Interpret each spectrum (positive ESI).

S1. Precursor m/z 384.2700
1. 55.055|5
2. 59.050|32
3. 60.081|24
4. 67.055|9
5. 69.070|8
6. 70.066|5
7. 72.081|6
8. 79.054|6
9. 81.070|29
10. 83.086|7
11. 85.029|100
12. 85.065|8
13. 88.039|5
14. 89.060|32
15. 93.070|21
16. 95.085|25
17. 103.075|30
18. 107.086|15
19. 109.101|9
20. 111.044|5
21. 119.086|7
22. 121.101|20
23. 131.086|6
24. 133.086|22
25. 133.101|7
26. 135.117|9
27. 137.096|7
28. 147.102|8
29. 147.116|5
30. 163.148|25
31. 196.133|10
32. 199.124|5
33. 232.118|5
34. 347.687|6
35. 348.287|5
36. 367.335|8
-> Fragments with one fitting formula: 163.148 C12H19+, 135.117 C10H15+, 133.101 C10H13+, 131.086 C10H11+, 121.101 C9H13+, 119.086 C9H11+, 109.101 C8H13+, 107.086 C8H11+, 95.085 C7H11+, 93.070 C7H9+, 89.060 C4H9O2+, 88.039 C3H6NO2+, 85.029 C4H5O2+, 83.086 C6H11+, 81.070 C6H9+, 79.054 C6H7+, 72.081 C4H10N+, 70.066 C4H8N+, 69.070 C5H9+, 67.055 C5H7+, 60.081 C3H10N+, 59.050 C3H7O+. Eluted at 246 s.

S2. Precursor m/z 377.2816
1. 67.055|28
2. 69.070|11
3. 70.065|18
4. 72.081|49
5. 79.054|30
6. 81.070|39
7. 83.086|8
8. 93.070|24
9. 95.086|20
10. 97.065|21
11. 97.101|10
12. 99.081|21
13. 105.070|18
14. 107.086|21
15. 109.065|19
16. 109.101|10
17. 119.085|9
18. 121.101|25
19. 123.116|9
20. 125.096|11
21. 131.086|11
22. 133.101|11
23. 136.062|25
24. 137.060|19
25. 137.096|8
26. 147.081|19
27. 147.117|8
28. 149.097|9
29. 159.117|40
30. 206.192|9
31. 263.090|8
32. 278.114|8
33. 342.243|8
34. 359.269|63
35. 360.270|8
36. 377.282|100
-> Best ion formula, uncertain: C22H37N2O3+. A better scan would help confirm this. Estimated probability 0.63. Eluted at 221 s.
Assigned peaks: 67.055 C5H7+; 69.070 C5H9+; 70.065 C4H8N+; 72.081 C4H10N+; 79.054 C6H7+; 81.070 C6H9+; 83.086 C6H11+; 93.070 C7H9+; 95.086 C7H11+; 97.065 C6H9O+; 97.101 C7H13+; 99.081 C6H11O+; 105.070 C8H9+; 107.086 C8H11+; 109.065 C7H9O+; 109.101 C8H13+; 119.085 C9H11+; 121.101 C9H13+; 123.116 C9H15+; 125.096 C8H13O+; 131.086 C10H11+; 133.101 C10H13+; 137.060 C8H9O2+; 137.096 C9H13O+; 147.081 C10H11O+; 147.117 C11H15+; 149.097 C10H13O+; 159.117 C12H15+; 206.192 C14H24N+ loss of C8H13NO3; 342.243 C22H32NO2+ loss of H2O + NH3; 359.269 C22H35N2O2+ loss of H2O; 377.282 C22H37N2O3+ precursor

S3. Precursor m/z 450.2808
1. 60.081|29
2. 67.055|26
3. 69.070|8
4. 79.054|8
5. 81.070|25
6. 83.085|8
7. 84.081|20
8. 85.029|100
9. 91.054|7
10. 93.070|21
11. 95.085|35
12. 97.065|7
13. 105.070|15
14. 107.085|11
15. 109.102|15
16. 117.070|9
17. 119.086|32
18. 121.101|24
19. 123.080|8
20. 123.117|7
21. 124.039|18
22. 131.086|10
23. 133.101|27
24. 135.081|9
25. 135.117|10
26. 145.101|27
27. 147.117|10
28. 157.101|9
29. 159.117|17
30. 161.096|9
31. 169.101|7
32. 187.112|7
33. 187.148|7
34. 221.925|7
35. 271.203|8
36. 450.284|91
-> A weak lead: CAR 18:5;O2, C25H39NO6, [M+H]+. Estimated probability 0.78. Eluted at 238 s.
Assigned peaks: 60.081 C3H10N+; 67.055 C5H7+; 69.070 C5H9+; 79.054 C6H7+; 81.070 C6H9+; 83.085 C6H11+; 84.081 C5H10N+; 85.029 C4H5O2+; 91.054 C7H7+; 93.070 C7H9+; 95.085 C7H11+; 97.065 C6H9O+; 105.070 C8H9+; 107.085 C8H11+; 109.102 C8H13+; 117.070 C9H9+; 119.086 C9H11+; 121.101 C9H13+; 123.080 C8H11O+; 123.117 C9H15+; 124.039 C6H6NO2+; 131.086 C10H11+; 133.101 C10H13+; 135.081 C9H11O+; 135.117 C10H15+; 145.101 C11H13+; 147.117 C11H15+; 157.101 C12H13+; 159.117 C12H15+; 161.096 C11H13O+; 169.101 C13H13+; 187.112 C13H15O+; 187.148 C14H19+; 450.284 C25H40NO6+ precursor

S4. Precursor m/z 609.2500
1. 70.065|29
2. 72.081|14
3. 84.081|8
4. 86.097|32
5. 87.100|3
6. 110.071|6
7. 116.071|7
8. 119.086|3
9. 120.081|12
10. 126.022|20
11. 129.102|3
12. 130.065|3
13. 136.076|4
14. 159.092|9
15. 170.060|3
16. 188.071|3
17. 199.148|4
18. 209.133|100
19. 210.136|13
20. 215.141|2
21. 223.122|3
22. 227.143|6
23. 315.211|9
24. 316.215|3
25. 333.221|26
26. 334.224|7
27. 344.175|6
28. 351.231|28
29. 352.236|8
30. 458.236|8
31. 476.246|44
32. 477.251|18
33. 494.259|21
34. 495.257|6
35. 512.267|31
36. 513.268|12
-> Best ion formula, uncertain: C26H45N2O10S2+. Estimated probability 0.76. Eluted at 171 s.
Assigned peaks: 70.065 C4H8N+; 72.081 C4H10N+; 84.081 C5H10N+; 86.097 C5H12N+; 116.071 C5H10NO2+; 120.081 C8H10N+; 126.022 C2H8NO3S+; 159.092 C10H11N2+; 227.143 C16H19O+; 344.175 C13H30NO7S+; 494.259 C23H44NO6S2+ loss of C3HNO4; 512.267 C26H42NO7S+ loss of H3NO3S
Chance of each structure for C26H41NO10S2 [M+NH4]+: CC(CCC(=O)NCCS(=O)(=O)O)C1CCC2C3C(=O)CC4CC(=O)CCC4(C)C3CC(OS(=O)(=O)O)C12C (in silico) 0.11; CC(CCC(=O)NCCS(=O)(=O)O)C1CCC2C3C(OS(=O)(=O)O)CC4=CC(=O)CCC4(C)C3CC(O)C12C (in silico) 0.04; something else 0.85

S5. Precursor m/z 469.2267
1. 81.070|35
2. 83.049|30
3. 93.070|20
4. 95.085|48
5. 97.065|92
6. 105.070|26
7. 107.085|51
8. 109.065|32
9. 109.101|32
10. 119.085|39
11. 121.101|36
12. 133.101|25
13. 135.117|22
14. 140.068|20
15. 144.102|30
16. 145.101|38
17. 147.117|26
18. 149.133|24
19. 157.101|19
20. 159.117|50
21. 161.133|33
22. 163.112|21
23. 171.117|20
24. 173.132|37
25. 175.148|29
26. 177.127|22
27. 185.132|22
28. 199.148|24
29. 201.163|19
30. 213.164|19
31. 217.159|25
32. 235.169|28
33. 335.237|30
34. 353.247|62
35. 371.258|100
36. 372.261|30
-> C24H37O7S+; most likely C24H36O7S as [M+H]+. No structure assigned. Class: Steroids and steroid derivatives. Estimated probability 0.88. Eluted at 241 s.
Assigned peaks: 81.070 C6H9+; 83.049 C5H7O+; 93.070 C7H9+; 95.085 C7H11+; 97.065 C6H9O+; 105.070 C8H9+; 107.085 C8H11+; 109.065 C7H9O+; 109.101 C8H13+; 119.085 C9H11+; 121.101 C9H13+; 133.101 C10H13+; 135.117 C10H15+; 145.101 C11H13+; 147.117 C11H15+; 149.133 C11H17+; 157.101 C12H13+; 159.117 C12H15+; 161.133 C12H17+; 163.112 C11H15O+; 171.117 C13H15+; 173.132 C13H17+; 175.148 C13H19+; 177.127 C12H17O+; 185.132 C14H17+; 199.148 C15H19+; 201.163 C15H21+; 213.164 C16H21+; 217.159 C15H21O+; 235.169 C15H23O2+; 371.258 C24H35O3+ loss of H2O4S

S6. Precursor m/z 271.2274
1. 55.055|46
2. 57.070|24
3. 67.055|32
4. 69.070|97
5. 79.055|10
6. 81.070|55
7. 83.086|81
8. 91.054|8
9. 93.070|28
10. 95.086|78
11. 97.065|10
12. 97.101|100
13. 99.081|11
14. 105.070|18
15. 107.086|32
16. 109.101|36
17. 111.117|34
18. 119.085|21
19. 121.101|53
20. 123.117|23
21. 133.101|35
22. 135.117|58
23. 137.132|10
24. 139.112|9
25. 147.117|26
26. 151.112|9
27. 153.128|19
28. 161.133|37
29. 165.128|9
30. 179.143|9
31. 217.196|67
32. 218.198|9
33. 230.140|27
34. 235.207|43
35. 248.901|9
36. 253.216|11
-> The ion is C16H31O3+. Class: Fatty Acyls. Estimated probability 1.00. Eluted at 236 s.
Assigned peaks: 55.055 C4H7+; 57.070 C4H9+; 67.055 C5H7+; 69.070 C5H9+; 79.055 C6H7+ loss of C10H24O3; 81.070 C6H9+ loss of C10H22O3; 83.086 C6H11+ loss of C10H20O3; 91.054 C7H7+ loss of C9H24O3; 93.070 C7H9+ loss of C9H22O3; 95.086 C7H11+ loss of C9H20O3; 97.065 C6H9O+ loss of C10H22O2; 97.101 C7H13+ loss of C9H18O3; 99.081 C6H11O+ loss of C10H20O2; 105.070 C8H9+ loss of C8H22O3; 107.086 C8H11+ loss of C8H20O3; 109.101 C8H13+ loss of C8H18O3; 111.117 C8H15+ loss of C8H16O3; 119.085 C9H11+ loss of C7H20O3; 121.101 C9H13+ loss of C7H18O3; 123.117 C9H15+ loss of C7H16O3; 133.101 C10H13+ loss of C6H18O3; 135.117 C10H15+ loss of C6H16O3; 137.132 C10H17+ loss of C6H14O3; 139.112 C9H15O+ loss of C7H16O2; 147.117 C11H15+ loss of C5H16O3; 153.128 C10H17O+ loss of C6H14O2; 217.196 C16H25+ loss of 3 H2O; 235.207 C16H27O+ loss of 2 H2O; 253.216 C16H29O2+ loss of H2O

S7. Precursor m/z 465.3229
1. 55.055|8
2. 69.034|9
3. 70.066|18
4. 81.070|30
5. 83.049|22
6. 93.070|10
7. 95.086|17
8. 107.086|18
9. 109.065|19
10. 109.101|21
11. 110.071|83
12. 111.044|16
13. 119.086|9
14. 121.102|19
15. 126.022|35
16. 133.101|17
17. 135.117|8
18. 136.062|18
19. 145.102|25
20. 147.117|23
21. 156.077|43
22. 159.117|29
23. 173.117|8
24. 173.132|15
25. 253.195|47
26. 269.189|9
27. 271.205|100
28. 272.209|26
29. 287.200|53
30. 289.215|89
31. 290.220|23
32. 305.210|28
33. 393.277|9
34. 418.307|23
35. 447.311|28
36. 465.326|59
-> Precursor loses H2O to 447.311. Fragments with one fitting formula: 159.117 C12H15+, 147.117 C11H15+, 145.102 C11H13+, 135.117 C10H15+, 133.101 C10H13+, 121.102 C9H13+, 119.086 C9H11+, 109.101 C8H13+, 107.086 C8H11+, 95.086 C7H11+, 93.070 C7H9+, 81.070 C6H9+, 70.066 C4H8N+, 55.055 C4H7+. Ranked ion formulas (unconfirmed): C28H41N4O2+, score 0.11. Eluted at 222 s.

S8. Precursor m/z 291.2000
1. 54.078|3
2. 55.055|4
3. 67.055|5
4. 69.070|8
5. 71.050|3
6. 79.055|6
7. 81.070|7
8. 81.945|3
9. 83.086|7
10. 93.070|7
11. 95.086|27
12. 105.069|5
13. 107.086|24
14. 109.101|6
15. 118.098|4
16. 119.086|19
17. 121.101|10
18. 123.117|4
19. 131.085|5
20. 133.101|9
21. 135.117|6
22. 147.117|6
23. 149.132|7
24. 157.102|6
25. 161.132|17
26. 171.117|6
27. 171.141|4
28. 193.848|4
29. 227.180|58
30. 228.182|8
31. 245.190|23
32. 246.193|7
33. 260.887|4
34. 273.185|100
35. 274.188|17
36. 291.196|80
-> Fragments with one fitting formula: 83.086 C6H11+, 81.070 C6H9+, 79.055 C6H7+, 69.070 C5H9+, 67.055 C5H7+. Eluted at 261 s.

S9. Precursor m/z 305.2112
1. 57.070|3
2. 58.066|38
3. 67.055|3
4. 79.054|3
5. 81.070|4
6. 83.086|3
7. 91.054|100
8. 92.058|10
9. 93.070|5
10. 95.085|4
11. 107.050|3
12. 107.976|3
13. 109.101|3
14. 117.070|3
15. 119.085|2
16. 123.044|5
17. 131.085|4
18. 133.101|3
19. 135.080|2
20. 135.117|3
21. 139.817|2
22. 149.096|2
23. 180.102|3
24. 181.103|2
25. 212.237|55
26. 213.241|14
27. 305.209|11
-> The ion is C19H29O3+. Another ion of the same compound would help confirm this. Eluted at 296 s.

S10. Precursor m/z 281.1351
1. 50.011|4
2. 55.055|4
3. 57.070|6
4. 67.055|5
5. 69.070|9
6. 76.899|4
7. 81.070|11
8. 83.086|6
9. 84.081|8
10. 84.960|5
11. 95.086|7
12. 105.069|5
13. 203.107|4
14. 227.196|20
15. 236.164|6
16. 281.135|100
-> Fragments with one fitting formula: 95.086 C7H11+, 84.081 C5H10N+, 83.086 C6H11+, 81.070 C6H9+, 69.070 C5H9+, 67.055 C5H7+, 57.070 C4H9+, 55.055 C4H7+. Eluted at 217 s.

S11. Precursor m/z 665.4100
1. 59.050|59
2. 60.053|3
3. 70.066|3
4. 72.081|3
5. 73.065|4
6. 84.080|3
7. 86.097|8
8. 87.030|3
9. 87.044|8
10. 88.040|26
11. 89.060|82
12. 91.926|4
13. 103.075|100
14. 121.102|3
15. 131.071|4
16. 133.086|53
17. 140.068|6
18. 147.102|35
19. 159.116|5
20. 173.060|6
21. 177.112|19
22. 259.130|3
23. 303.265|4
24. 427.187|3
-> Fragments with one fitting formula: 89.060 C4H9O2+, 88.040 C3H6NO2+, 87.044 C4H7O2+, 86.097 C5H12N+, 59.050 C3H7O+. Eluted at 253 s.

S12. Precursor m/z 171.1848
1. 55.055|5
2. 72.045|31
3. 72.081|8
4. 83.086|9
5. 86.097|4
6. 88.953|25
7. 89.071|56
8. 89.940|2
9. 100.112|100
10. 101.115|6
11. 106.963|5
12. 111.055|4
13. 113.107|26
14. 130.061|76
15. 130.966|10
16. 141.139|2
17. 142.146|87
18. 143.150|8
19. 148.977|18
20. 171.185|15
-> C10H23N2+; most likely C10H22N2 as [M+H]+. No structure assigned. Estimated probability 0.86. Eluted at 258 s.
Assigned peaks: 55.055 C4H7+ loss of C6H16N2; 72.081 C4H10N+ loss of C6H13N; 83.086 C6H11+ loss of C4H12N2; 86.097 C5H12N+ loss of C5H11N; 100.112 C6H14N+ loss of C4H9N; 113.107 C6H13N2+ loss of C4H10; 171.185 C10H23N2+ precursor

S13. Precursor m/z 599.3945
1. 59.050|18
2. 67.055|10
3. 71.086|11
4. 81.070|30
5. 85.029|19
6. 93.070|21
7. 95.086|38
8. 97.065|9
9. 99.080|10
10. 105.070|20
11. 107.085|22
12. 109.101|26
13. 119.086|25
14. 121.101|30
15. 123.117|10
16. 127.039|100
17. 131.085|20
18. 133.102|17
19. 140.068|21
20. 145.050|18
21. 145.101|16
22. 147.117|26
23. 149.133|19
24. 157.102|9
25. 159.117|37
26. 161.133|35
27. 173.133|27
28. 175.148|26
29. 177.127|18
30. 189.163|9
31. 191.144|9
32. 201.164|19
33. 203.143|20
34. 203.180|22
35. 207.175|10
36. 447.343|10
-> C36H55O7+; most likely C36H54O7 as [M+H]+. No structure assigned. Estimated probability 0.71. Eluted at 315 s.
Assigned peaks: 59.050 C3H7O+; 67.055 C5H7+; 71.086 C5H11+; 81.070 C6H9+; 85.029 C4H5O2+; 93.070 C7H9+; 95.086 C7H11+; 97.065 C6H9O+; 99.080 C6H11O+; 105.070 C8H9+; 107.085 C8H11+; 109.101 C8H13+; 119.086 C9H11+; 121.101 C9H13+; 123.117 C9H15+; 127.039 C6H7O3+; 131.085 C10H11+; 133.102 C10H13+; 145.050 C6H9O4+; 145.101 C11H13+; 147.117 C11H15+; 149.133 C11H17+; 157.102 C12H13+; 159.117 C12H15+; 161.133 C12H17+; 173.133 C13H17+; 175.148 C13H19+; 177.127 C12H17O+; 189.163 C14H21+; 191.144 C13H19O+; 201.164 C15H21+; 203.143 C14H19O+; 203.180 C15H23+; 207.175 C14H23O+

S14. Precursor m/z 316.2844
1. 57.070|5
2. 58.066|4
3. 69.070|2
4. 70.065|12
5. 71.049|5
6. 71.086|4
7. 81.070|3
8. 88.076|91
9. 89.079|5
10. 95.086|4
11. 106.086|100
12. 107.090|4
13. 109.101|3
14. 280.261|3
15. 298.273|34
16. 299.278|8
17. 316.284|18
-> [M+H]+ of C18H37NO3; a weak lead is N,N-bis(2-hydroxyethyl)tetradecanamide, CCCCCCCCCCCCCC(=O)N(CCO)CCO or something close to it. Class: Fatty Acyls. Estimated probability 0.63. Eluted at 312 s.
Assigned peaks: 57.070 C4H9+; 70.065 C4H8N+; 71.049 C4H7O+; 88.076 C4H10NO+; 95.086 C7H11+; 106.086 C4H12NO2+; 298.273 C18H36NO2+ loss of H2O; 316.284 C18H38NO3+ precursor
Chance of each structure for C18H37NO3 [M+H]+: N,N-bis(2-hydroxyethyl)tetradecanamide, CCCCCCCCCCCCCC(=O)N(CCO)CCO 0.63; something else 0.37

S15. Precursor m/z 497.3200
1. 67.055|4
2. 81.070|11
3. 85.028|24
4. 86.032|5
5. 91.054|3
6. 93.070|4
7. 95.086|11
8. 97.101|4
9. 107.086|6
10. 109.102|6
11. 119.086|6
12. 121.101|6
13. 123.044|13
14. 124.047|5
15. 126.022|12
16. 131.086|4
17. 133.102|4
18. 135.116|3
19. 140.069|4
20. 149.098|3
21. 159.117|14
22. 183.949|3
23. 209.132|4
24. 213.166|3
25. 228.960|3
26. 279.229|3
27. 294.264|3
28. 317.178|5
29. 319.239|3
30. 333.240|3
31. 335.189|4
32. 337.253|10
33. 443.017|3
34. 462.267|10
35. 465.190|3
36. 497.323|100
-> Fragments with one fitting formula: 159.117 C12H15+, 133.102 C10H13+, 131.086 C10H11+, 121.101 C9H13+, 119.086 C9H11+, 109.102 C8H13+, 107.086 C8H11+, 97.101 C7H13+, 95.086 C7H11+, 93.070 C7H9+, 91.054 C7H7+, 85.028 C4H5O2+, 81.070 C6H9+, 67.055 C5H7+. Eluted at 274 s.

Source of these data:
Organism or sample type: Mus musculus
Instrument: Q Exactive
Preparation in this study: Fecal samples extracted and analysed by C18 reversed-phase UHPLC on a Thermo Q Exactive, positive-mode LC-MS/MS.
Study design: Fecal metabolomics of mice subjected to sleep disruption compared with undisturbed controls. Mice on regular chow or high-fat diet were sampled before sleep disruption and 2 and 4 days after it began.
Material: feces
Treatment: sleep disruption
Time: day 2 of sleep disruption
Strain: C57BL/6N
Latitude and longitude as deposited: 42.06 N, 87.67 W
Method: C18 RP UHPLC, Q Exactive, positive mode
Medium: regular chow diet
Dataset: ONR MouseStudy
Keywords: Sleep Disruption
MassIVE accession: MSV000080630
